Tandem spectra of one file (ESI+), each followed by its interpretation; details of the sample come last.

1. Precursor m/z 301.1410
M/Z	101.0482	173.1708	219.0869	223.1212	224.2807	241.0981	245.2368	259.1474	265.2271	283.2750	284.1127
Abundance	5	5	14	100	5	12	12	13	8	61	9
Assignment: The ion is C16H22NaO4+. This ion alone may not settle the call. Much of the strong signal is not assigned to this ion. Retention 503 s.

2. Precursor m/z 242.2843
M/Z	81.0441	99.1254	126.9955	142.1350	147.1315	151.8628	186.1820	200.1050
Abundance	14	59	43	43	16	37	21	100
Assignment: Best ion formula, uncertain: C16H36N+. Much of the strong signal is not assigned to this ion. Retention 504 s.

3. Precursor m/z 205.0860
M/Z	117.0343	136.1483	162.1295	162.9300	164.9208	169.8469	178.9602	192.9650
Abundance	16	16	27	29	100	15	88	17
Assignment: Reads as inorganic or metal-containing ion. Confidence 0.80. Retention 505 s.

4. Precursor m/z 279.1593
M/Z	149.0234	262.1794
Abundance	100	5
annotation	C8H5O3+	-
Assignment: C16H23O4+; most likely C16H22O4 as [M+H]+. No structure assigned. Likely class: Benzene and substituted derivatives. Confidence 0.98. Retention 509 s.
Ranked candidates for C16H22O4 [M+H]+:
  0.30 Dibutyl phthalate, CCCCOC(=O)c1ccccc1C(=O)OCCCC
  0.11 Diisobutyl phthalate, CC(C)COC(=O)c1ccccc1C(=O)OCC(C)C
  0.07 MEHP, CCCCC(CC)COC(=O)c1ccccc1C(=O)O
  0.05 Octyl hydrogen phthalate, CCCCCCCCOC(=O)c1ccccc1C(=O)O
  0.47 other

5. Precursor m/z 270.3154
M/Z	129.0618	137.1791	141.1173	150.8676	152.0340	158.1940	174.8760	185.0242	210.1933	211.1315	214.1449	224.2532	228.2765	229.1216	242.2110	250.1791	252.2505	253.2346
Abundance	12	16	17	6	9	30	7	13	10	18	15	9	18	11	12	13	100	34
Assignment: Best ion formula, uncertain: C18H40N+. Much of the strong signal is not assigned to this ion. Retention 523 s.

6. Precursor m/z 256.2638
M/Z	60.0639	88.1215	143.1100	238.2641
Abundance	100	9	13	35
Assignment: Best ion formula, uncertain: C16H34NO+. This scan alone may not settle the call. Much of the strong signal is not assigned to this ion. Retention 527 s.

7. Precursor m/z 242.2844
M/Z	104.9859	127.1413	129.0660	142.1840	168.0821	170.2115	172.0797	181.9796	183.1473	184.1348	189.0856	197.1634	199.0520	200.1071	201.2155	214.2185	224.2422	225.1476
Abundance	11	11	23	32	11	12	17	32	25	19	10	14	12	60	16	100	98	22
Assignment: Best ion formula, uncertain: C16H36N+. This scan alone may not settle the call. Much of the strong signal is not assigned to this ion. Retention 529 s.

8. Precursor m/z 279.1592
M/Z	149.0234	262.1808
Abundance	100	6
annotation	C8H5O3+	-
Assignment: C16H23O4+; most likely C16H22O4 as [M+H]+. No structure assigned. Likely class: Benzene and substituted derivatives. Confidence 0.98. Retention 530 s.
Ranked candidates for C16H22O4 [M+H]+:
  0.30 Dibutyl phthalate, CCCCOC(=O)c1ccccc1C(=O)OCCCC
  0.11 Diisobutyl phthalate, CC(C)COC(=O)c1ccccc1C(=O)OCC(C)C
  0.07 MEHP, CCCCC(CC)COC(=O)c1ccccc1C(=O)O
  0.05 Octyl hydrogen phthalate, CCCCCCCCOC(=O)c1ccccc1C(=O)O
  0.47 other

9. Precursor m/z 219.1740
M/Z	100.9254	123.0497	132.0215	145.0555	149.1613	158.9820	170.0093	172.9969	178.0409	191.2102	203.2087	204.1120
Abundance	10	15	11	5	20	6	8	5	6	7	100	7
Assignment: Best ion formula, uncertain: C15H23O+. This scan alone may not settle the call. Much of the strong signal is not assigned to this ion. Retention 554 s.

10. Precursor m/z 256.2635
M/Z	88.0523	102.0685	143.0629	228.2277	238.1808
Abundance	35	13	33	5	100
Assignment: Best ion formula, uncertain: C16H34NO+. This scan alone may not settle the call. Much of the strong signal is not assigned to this ion. Retention 557 s.

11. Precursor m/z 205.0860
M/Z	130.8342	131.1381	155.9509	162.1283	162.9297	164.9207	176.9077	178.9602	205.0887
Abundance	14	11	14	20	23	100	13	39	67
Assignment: Reads as inorganic or metal-containing ion. Confidence 0.80. Retention 559 s.

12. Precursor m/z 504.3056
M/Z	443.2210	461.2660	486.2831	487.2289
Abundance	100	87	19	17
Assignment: Best ion formula, uncertain: C23H48NNaO7P+. Much of the strong signal is not assigned to this ion. Retention 569 s.

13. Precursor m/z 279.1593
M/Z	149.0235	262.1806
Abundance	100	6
annotation	C8H5O3+	-
Assignment: C16H23O4+; most likely C16H22O4 as [M+H]+. No structure assigned. Likely class: Benzene and substituted derivatives. This scan alone may not settle the call. Confidence 0.89. Retention 578 s.
Ranked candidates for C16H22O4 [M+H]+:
  0.13 Diisobutyl phthalate, CC(C)COC(=O)c1ccccc1C(=O)OCC(C)C
  0.05 Octyl hydrogen phthalate, CCCCCCCCOC(=O)c1ccccc1C(=O)O
  0.04 Dibutyl phthalate, CCCCOC(=O)c1ccccc1C(=O)OCCCC
  0.78 other

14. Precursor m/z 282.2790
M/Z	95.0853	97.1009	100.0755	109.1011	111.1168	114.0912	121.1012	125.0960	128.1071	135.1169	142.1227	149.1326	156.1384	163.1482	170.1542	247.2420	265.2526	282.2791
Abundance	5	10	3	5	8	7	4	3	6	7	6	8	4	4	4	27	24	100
annotation	C7H11+	C7H13+	C5H10NO+	C8H13+	C8H15+	C6H12NO+	C9H13+	C8H13O+	C7H14NO+	C10H15+	C8H16NO+	C11H17+	C9H18NO+	-	C10H20NO+	C18H31+ (H2O + NH3 lost)	C18H33O+ (NH3 lost)	C18H36NO+ (precursor)
Assignment: Tentatively the lipid FA 18:1 amide (C18H35NO, [M+H]+). Confidence 0.50. Retention 585 s.

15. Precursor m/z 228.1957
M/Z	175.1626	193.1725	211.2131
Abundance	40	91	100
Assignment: Best ion formula, uncertain: C13H26NO2+. Much of the strong signal is not assigned to this ion. Retention 587 s.

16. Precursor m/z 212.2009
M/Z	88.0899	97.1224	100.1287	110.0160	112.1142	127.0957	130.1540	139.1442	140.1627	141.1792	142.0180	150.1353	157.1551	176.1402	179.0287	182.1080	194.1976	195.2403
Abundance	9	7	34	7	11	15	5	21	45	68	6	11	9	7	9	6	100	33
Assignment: Best ion formula, uncertain: C13H26NO+. This scan alone may not settle the call. Much of the strong signal is not assigned to this ion. Retention 611 s.

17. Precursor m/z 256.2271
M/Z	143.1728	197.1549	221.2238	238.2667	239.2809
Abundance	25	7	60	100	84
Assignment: The ion is C15H30NO2+. This scan alone may not settle the call. Much of the strong signal is not assigned to this ion. Retention 613 s.

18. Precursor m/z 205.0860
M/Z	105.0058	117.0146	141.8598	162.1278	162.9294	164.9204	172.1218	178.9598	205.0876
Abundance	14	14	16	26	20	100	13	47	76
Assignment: Reads as inorganic or metal-containing ion. Confidence 0.80. Retention 614 s.

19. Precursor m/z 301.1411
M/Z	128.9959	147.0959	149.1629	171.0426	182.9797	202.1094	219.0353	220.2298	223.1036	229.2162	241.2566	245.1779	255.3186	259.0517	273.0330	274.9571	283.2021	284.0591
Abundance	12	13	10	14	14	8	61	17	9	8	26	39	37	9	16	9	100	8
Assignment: The ion is C16H22NaO4+. This ion alone may not settle the call. Retention 630 s.

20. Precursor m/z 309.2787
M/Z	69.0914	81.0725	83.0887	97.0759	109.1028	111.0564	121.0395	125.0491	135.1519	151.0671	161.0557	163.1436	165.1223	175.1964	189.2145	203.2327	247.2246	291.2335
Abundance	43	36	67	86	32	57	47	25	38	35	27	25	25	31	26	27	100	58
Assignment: Best ion formula, uncertain: C20H37O2+. Much of the strong signal is not assigned to this ion. Retention 634 s.

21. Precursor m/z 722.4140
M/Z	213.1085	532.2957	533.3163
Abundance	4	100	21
annotation	C6H17N2O6+	C33H39N3NaO2+	-
Assignment: [M+Na]+ of C42H57N3O6; best candidate, uncertain: Antioxidant TH-1790, Cc1cc(C(C)(C)C)c(O)c(C)c1Cn1c(=O)n(Cc2c(C)cc(C(C)(C)C)c(O)c2C)c(=O)n(Cc2c(C)cc(C(C)(C)C)c(O)c2C)c1=O. Likely class: Benzene and substituted derivatives. This scan alone may not settle the call. Confidence 0.53. Retention 639 s.
Ranked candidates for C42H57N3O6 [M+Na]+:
  0.53 Antioxidant TH-1790, Cc1cc(C(C)(C)C)c(O)c(C)c1Cn1c(=O)n(Cc2c(C)cc(C(C)(C)C)c(O)c2C)c(=O)n(Cc2c(C)cc(C(C)(C)C)c(O)c2C)c1=O
  0.03 CCc1cc(Cn2c(=O)n(Cc3cc(CC)c(O)c(C(C)(C)C)c3)c(=O)n(Cc3cc(CC)c(O)c(C(C)(C)C)c3)c2=O)cc(C(C)(C)C)c1O
  0.03 CC(C)c1cc(Cn2c(=O)n(Cc3cc(C(C)C)c(O)c(C(C)C)c3)c(=O)n(Cc3cc(C(C)C)c(O)c(C(C)C)c3)c2=O)cc(C(C)C)c1O
  0.41 other

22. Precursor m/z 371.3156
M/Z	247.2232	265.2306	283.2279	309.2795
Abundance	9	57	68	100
annotation	-	-	C17H31O3+ (C5H12O lost)	C20H37O2+ (C2H6O2 lost)
Assignment: C22H43O4+; most likely C22H42O4 as [M+H]+. No structure assigned. Likely class: Fatty Acyls. This scan alone may not settle the call. Confidence 0.93. Retention 640 s.
Ranked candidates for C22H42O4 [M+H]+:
  0.43 2-(2-hydroxyethoxy)ethyl (Z)-octadec-9-enoate, CCCCCCCCC=CCCCCCCCC(=O)OCCOCCO
  0.57 other

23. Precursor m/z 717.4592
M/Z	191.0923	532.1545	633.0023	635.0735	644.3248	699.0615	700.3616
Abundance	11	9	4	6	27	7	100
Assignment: Best ion formula, uncertain: C42H61N4O6+. This scan alone may not settle the call. Much of the strong signal is not assigned to this ion. Retention 644 s.

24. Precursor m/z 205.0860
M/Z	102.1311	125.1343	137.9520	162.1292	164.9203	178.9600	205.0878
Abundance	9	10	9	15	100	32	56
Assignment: Reads as inorganic or metal-containing ion. This scan alone may not settle the call. Confidence 0.78. Retention 648 s.

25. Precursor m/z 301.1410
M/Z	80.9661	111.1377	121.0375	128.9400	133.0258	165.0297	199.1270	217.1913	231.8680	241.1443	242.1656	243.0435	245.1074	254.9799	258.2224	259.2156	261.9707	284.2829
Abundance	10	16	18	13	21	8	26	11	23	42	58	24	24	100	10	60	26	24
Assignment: The ion is C16H22NaO4+. This scan alone may not settle the call. Retention 650 s.

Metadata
Organism or sample type: Homo sapiens
Acquired on: LTQ Orbitrap Velos
Sample metadata: method: positive ion mode lipidomics, LC-MS/MS; material: cultured cells (lipid extract); time: 24 h post infection; treatment: Zika virus infection; strain: Huh7 cell line
Title: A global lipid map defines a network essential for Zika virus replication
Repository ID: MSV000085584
